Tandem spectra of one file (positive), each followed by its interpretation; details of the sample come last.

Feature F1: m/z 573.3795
79.055 6 (C6H7+) / 81.071 12 (C6H9+) / 91.055 7 (C7H7+) / 93.070 12 (C7H9+) / 95.050 8 (C6H7O+) / 95.086 19 (C7H11+) / 105.070 9 (C8H9+) / 107.086 28 (C8H11+) / 109.065 12 (C7H9O+) / 109.102 18 (C8H13+) / 119.086 15 (C9H11+) / 121.065 6 (C8H9O+) / 121.101 15 (C9H13+) / 123.081 7 (C8H11O+) / 123.117 6 (C9H15+) / 125.096 6 (C8H13O+) / 131.085 6 (C10H11+) / 133.101 10 (C10H13+) / 135.081 26 (C9H11O+) / 135.117 6 (C10H15+) / 137.096 12 (C9H13O+) / 145.101 6 (C11H13+) / 147.117 9 (C11H15+) / 149.096 12 (C10H13O+) / 159.117 8 (C12H15+) / 455.361 37 / 473.371 100 / 555.380 16
-> Ion formula C34H53O7+; adduct and structure open. This scan alone may not settle the call. (p = 0.94). Elutes at 11.1 min.

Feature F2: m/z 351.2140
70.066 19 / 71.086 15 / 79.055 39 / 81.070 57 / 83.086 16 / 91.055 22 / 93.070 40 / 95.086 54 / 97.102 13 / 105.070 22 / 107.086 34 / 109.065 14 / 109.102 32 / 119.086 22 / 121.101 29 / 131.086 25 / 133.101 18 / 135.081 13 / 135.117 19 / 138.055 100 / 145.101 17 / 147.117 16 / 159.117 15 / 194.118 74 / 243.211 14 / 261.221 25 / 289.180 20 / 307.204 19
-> By mass alone: 159.117 C12H15+, 147.117 C11H15+, 145.101 C11H13+, 138.055 C7H8NO2+, 135.117 C10H15+, 135.081 C9H11O+, 133.101 C10H13+, 131.086 C10H11+, 121.101 C9H13+, 119.086 C9H11+, 109.102 C8H13+, 109.065 C7H9O+, 107.086 C8H11+, 105.070 C8H9+, 97.102 C7H13+, 95.086 C7H11+, 93.070 C7H9+, 91.055 C7H7+, 83.086 C6H11+, 81.070 C6H9+, 79.055 C6H7+. Elutes at 11.3 min.

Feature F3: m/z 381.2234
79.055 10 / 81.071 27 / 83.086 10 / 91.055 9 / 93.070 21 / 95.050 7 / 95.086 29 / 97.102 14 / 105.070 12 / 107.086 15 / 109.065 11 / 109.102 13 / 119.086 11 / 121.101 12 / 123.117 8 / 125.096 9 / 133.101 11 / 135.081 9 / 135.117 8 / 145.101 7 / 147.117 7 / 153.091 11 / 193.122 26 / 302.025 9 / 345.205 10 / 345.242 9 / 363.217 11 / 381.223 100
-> By mass alone: 147.117 C11H15+, 145.101 C11H13+, 135.117 C10H15+, 135.081 C9H11O+, 133.101 C10H13+, 125.096 C8H13O+, 123.117 C9H15+, 121.101 C9H13+, 119.086 C9H11+, 109.102 C8H13+, 109.065 C7H9O+, 107.086 C8H11+, 105.070 C8H9+, 97.102 C7H13+, 95.086 C7H11+, 95.050 C6H7O+, 93.070 C7H9+, 91.055 C7H7+, 83.086 C6H11+. Elutes at 11.3 min.

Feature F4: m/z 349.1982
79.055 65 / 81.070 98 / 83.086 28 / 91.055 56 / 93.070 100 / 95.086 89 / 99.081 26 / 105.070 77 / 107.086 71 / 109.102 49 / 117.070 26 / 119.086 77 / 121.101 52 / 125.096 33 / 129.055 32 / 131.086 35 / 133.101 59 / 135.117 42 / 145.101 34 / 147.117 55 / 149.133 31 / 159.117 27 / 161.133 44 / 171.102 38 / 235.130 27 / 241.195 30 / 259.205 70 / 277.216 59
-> By mass alone: 171.102 C9H15O3+, 161.133 C12H17+, 159.117 C12H15+, 149.133 C11H17+, 147.117 C11H15+, 145.101 C11H13+, 135.117 C10H15+, 133.101 C10H13+, 131.086 C10H11+, 129.055 C6H9O3+, 125.096 C8H13O+, 121.101 C9H13+, 119.086 C9H11+, 117.070 C9H9+, 109.102 C8H13+, 107.086 C8H11+, 105.070 C8H9+, 99.081 C6H11O+, 95.086 C7H11+, 93.070 C7H9+, 91.055 C7H7+, 83.086 C6H11+, 81.070 C6H9+, 79.055 C6H7+. Tentative formulas, best first: C18H30NaO5+ 0.23. Elutes at 11.2 min.

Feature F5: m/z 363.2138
71.086 12 (C5H11+) / 79.055 9 (C6H7+) / 81.070 21 (C6H9+) / 83.086 37 (C6H11+) / 87.081 15 (C5H11O+) / 93.070 19 (C7H9+) / 95.086 50 (C7H11+) / 97.065 20 (C6H9O+) / 97.102 66 (C7H13+) / 105.070 10 (C8H9+) / 107.086 33 (C8H11+) / 109.065 14 (C7H9O+) / 109.102 13 (C8H13+) / 111.081 26 (C7H11O+) / 119.086 9 (C9H11+) / 121.101 49 (C9H13+) / 123.117 12 (C9H15+) / 125.096 25 (C8H13O+) / 133.101 9 (C10H13+) / 139.112 73 (C9H15O+) / 163.148 22 (C12H19+) / 167.107 22 (C10H15O2+) / 181.159 83 (C12H21O+) / 185.117 100 (C10H17O3+) / 205.120 16 (C11H18NaO2+) / 235.130 12 (C12H20NaO3+) / 239.125 25 (C11H20NaO4+) / 347.224 16
-> Tentative composition C19H32NaO5+. Another ion of the same compound would help confirm this. (p = 0.89). Elutes at 11.2 min.

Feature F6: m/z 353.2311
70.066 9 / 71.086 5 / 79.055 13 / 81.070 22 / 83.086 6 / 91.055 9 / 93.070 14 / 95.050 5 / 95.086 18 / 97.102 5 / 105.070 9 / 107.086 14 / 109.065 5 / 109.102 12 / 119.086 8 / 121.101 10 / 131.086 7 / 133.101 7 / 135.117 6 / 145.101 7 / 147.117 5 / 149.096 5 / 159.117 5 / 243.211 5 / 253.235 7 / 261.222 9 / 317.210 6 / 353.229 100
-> Neutral losses: 2 H2O to 317.210. By mass alone: 159.117 C12H15+, 149.096 C10H13O+, 147.117 C11H15+, 145.101 C11H13+, 135.117 C10H15+, 133.101 C10H13+, 131.086 C10H11+, 121.101 C9H13+, 119.086 C9H11+, 109.102 C8H13+, 109.065 C7H9O+, 107.086 C8H11+, 105.070 C8H9+, 97.102 C7H13+, 95.086 C7H11+, 95.050 C6H7O+, 93.070 C7H9+, 91.055 C7H7+, 83.086 C6H11+, 81.070 C6H9+. Elutes at 11.2 min.

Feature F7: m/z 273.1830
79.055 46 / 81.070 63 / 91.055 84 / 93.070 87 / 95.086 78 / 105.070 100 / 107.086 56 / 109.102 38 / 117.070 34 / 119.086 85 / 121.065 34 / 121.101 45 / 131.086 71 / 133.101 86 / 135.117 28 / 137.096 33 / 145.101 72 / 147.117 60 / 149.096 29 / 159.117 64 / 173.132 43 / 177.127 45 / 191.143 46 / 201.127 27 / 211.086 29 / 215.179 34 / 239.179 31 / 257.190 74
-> By mass alone: 173.132 C13H17+, 159.117 C12H15+, 149.096 C10H13O+, 147.117 C11H15+, 145.101 C11H13+, 137.096 C9H13O+, 135.117 C10H15+, 133.101 C10H13+, 131.086 C10H11+, 121.101 C9H13+, 121.065 C8H9O+, 119.086 C9H11+, 109.102 C8H13+, 107.086 C8H11+, 105.070 C8H9+, 95.086 C7H11+, 93.070 C7H9+, 91.055 C7H7+, 81.070 C6H9+. Elutes at 11.3 min.

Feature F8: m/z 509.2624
79.055 41 (C6H7+) / 81.070 71 (C6H9+) / 91.055 49 (C7H7+) / 93.070 70 (C7H9+) / 95.050 25 (C6H7O+) / 95.086 69 (C7H11+) / 105.070 69 (C8H9+) / 107.086 64 (C8H11+) / 109.102 38 (C8H13+) / 111.081 25 (C7H11O+) / 119.086 40 (C9H11+) / 121.101 51 (C9H13+) / 125.096 27 (C8H13O+) / 131.086 47 (C10H11+) / 133.101 40 (C10H13+) / 135.080 30 (C9H11O+) / 139.086 43 (C7H11N2O+) / 145.101 27 (C11H13+) / 147.117 28 (C11H15+) / 149.096 36 (C10H13O+) / 151.112 24 (C10H15O+) / 159.080 26 (C11H11O+) / 159.117 27 (C12H15+) / 177.091 24 (C11H13O2+) / 183.076 45 (C8H11N2O3+) / 455.232 30 (C26H33NO6+•) / 473.244 100 (C29H33N2O4+ (2 H2O lost)) / 491.252 67
-> Tentative composition C29H37N2O6+. This scan alone may not settle the call. (p = 0.61). Elutes at 11.3 min.

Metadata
Sample origin: Streptomyces clavuligerus
Strain: ATCC 27064
Data set: Streptomyces clavuligerus Lab
Keywords: Specialized metabolites
